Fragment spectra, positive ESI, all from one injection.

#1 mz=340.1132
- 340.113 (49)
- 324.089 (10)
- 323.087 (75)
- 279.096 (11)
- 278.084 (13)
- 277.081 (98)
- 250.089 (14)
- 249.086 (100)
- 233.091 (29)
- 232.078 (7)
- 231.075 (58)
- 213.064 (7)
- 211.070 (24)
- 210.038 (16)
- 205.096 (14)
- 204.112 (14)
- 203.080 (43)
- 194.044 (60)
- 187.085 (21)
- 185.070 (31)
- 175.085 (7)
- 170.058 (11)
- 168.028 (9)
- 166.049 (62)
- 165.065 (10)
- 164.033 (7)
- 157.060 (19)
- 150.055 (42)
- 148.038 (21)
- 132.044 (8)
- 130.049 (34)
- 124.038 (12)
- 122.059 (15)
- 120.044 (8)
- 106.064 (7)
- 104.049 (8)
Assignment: [M+H]+ of C14H17N3O7; best candidate, uncertain: Vulgaxanthin I, NC(=O)CCC(N=CC=C1C=C(C(=O)O)NC(C(=O)O)C1)C(=O)O. Confidence 0.55. Eluted at 19 s.
Assigned peaks: 104.049 = C7H6N+; 106.064 = C7H8N+; 120.044 = C7H6NO+; 122.059 = C7H8NO+; 124.038 = C6H6NO2+; 130.049 = C5H8NO3+; 132.044 = C8H6NO+; 148.038 = C8H6NO2+; 150.055 = C8H8NO2+; 157.060 = C6H9N2O3+; 164.033 = C8H6NO3+; 165.065 = C8H9N2O2+; 166.049 = C8H8NO3+; 168.028 = C7H6NO4+; 170.058 = C11H8NO+; 175.085 = C10H11N2O+; 185.070 = C11H9N2O+; 187.085 = C11H11N2O+; 194.044 = C9H8NO4+; 203.080 = C11H11N2O2+; 204.112 = C11H14N3O+; 205.096 = C11H13N2O2+; 210.038 = C9H8NO5+; 211.070 = C9H11N2O4+; 213.064 = C12H9N2O2+; 231.075 = C12H11N2O3+; 233.091 = C12H13N2O3+; 249.086 = C12H13N2O4+; 277.081 = C13H13N2O5+; 279.096 = C13H15N2O5+; 323.087 = C14H15N2O7+; 340.113 = C14H18N3O7+ precursor
Structure candidates for C14H17N3O7 [M+H]+, most likely first: Vulgaxanthin I, NC(=O)CCC(N=CC=C1C=C(C(=O)O)NC(C(=O)O)C1)C(=O)O (0.55); NC(CCC(=O)NC=CC1=CC(C(=O)O)=NC(C(=O)O)C1)C(=O)O (0.12); other (0.33)

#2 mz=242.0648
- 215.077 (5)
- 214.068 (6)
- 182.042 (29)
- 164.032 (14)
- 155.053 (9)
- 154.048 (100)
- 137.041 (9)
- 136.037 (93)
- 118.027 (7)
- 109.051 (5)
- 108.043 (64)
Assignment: C10H12NO6+; most likely C10H11NO6 as [M+H]+. No structure assigned. Confidence 0.89. Eluted at 32 s.
Assigned peaks: 108.043 = C6H6NO+; 118.027 = C7H4NO+; 136.037 = C7H6NO2+; 154.048 = C7H8NO3+; 164.032 = C8H6NO3+; 182.042 = C8H8NO4+; 214.068 = C9H12NO5+

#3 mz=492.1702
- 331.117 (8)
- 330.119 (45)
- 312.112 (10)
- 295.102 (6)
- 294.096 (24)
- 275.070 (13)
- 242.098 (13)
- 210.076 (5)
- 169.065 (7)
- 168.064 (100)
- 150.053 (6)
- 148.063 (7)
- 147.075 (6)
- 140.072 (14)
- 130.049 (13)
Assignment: C20H30NO13+; most likely C20H29NO13 as [M+H]+. No structure assigned. Confidence 0.82. Eluted at 35 s.
Assigned peaks: 130.049 = C5H8NO3+; 150.053 = C8H8NO2+; 168.064 = C8H10NO3+; 210.076 = C10H12NO4+; 294.096 = C14H16NO6+; 330.119 = C14H20NO8+; 331.117 = C18H19O6+

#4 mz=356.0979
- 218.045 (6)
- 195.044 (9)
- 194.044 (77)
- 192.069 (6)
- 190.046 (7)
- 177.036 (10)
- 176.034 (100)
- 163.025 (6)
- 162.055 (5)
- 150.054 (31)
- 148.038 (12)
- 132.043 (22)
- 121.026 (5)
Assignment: C15H18NO9+; most likely C15H17NO9 as [M+H]+. No structure assigned. Confidence 0.87. Eluted at 45 s.
Assigned peaks: 121.026 = C7H5O2+; 132.043 = C8H6NO+; 148.038 = C8H6NO2+; 150.054 = C8H8NO2+; 162.055 = C9H8NO2+; 176.034 = C9H6NO3+; 194.044 = C9H8NO4+; 195.044 = C13H7O2+; 218.045 = C11H8NO4+
Structure candidates for C15H17NO9 [M+H]+, most likely first: O=C(O)c1cc2cc(OC3OC(CO)C(O)C(O)C3O)c(O)cc2[nH]1 (0.14); other (0.86)

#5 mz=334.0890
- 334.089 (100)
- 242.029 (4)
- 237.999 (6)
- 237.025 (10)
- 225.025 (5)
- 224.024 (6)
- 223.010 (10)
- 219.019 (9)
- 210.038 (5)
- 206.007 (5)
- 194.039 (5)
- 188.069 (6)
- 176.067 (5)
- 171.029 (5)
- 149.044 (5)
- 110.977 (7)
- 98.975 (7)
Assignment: C14H17NNaO7+; most likely C14H17NO7 as [M+Na]+. No structure assigned. This ion alone may not settle the call. Confidence 0.77. Eluted at 57 s.
Assigned peaks: 149.044 = C5H9O5+; 171.029 = C7H7O5+; 176.067 = C8H11NNaO2+; 188.069 = C11H10NO2+; 242.029 = C9H8NO7+; 334.089 = C14H17NNaO7+ precursor

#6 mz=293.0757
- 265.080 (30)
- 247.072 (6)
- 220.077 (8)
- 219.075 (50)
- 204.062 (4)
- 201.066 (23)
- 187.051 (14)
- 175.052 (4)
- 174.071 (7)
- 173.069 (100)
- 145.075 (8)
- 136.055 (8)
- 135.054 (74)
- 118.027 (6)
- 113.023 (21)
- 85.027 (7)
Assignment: C13H13N2O6+; most likely C13H12N2O6 as [M+H]+. No structure assigned. Likely class: Carboxylic acids and derivatives. Confidence 0.70. Eluted at 63 s.
Assigned peaks: 85.027 = C4H5O2+; 113.023 = C5H5O3+; 118.027 = C7H4NO+; 135.054 = C7H7N2O+; 145.075 = C9H9N2+; 173.069 = C10H9N2O+; 201.066 = C11H9N2O2+; 219.075 = C11H11N2O3+; 247.072 = C12H11N2O4+; 265.080 = C12H13N2O5+

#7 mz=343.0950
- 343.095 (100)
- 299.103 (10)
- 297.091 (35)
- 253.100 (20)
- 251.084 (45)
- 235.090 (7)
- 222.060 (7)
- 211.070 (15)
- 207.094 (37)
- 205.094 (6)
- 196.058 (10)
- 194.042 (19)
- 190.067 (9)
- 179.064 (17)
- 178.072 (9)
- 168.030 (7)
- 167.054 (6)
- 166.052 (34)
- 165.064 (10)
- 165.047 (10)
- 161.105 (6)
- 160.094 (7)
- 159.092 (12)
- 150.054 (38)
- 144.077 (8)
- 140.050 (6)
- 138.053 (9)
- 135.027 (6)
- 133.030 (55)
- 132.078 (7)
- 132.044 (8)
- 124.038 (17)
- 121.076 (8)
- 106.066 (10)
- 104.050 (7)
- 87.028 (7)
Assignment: Best ion formula, uncertain: C14H19N2O6S+. Confidence 0.55. Eluted at 76 s.
Assigned peaks: 104.050 = C7H6N+; 106.066 = C7H8N+; 121.076 = C7H9N2+; 124.038 = C6H6NO2+; 132.044 = C8H6NO+; 133.030 = C5H9O2S+; 138.053 = C7H8NO2+; 140.050 = C10H6N+; 150.054 = C8H8NO2+; 159.092 = C10H11N2+; 160.094 = C7H14NO3+; 161.105 = C10H13N2+; 165.047 = C8H9N2S+; 165.064 = C8H9N2O2+; 166.052 = C5H12NO3S+; 168.030 = C4H10NO4S+; 190.067 = C11H12NS+; 194.042 = C9H8NO4+; 196.058 = C9H10NO4+; 207.094 = C11H15N2S+; 211.070 = C9H11N2O4+; 251.084 = C12H15N2O2S+; 253.100 = C12H17N2O2S+; 297.091 = C13H17N2O4S+; 299.103 = C13H19N2O4S+; 343.095 = C14H19N2O6S+ precursor
Structure candidates for C14H18N2O6S [M+H]+, most likely first: CSCCC(N=CC=C1C=C(C(=O)O)NC(C(=O)O)C1)C(=O)O (0.19); COC(=O)Nc1ccc(S(=O)(=O)N2CCCCC2C(=O)O)cc1 (0.05); other (0.76)

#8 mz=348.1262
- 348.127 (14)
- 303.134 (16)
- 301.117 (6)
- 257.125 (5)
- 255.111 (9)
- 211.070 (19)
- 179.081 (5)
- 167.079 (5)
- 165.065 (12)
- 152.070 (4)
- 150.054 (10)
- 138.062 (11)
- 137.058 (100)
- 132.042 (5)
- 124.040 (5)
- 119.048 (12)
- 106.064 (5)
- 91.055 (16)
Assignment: [M+H]+ of C17H18N2O6; best candidate, uncertain: Miraxanthin V, O=C(O)C1=CC(=CC=NCCc2ccc(O)c(O)c2)CC(C(=O)O)N1. The selected precursor is its M+1 isotope peak. Confidence 0.69. Eluted at 78 s.

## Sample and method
Source given for the study: food metagenome
Mass spectrometer: maXis
Extract: ethanol-water
Method: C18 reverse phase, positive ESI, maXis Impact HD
Material: food
Project: GFOP - Food - Plate1-26;28
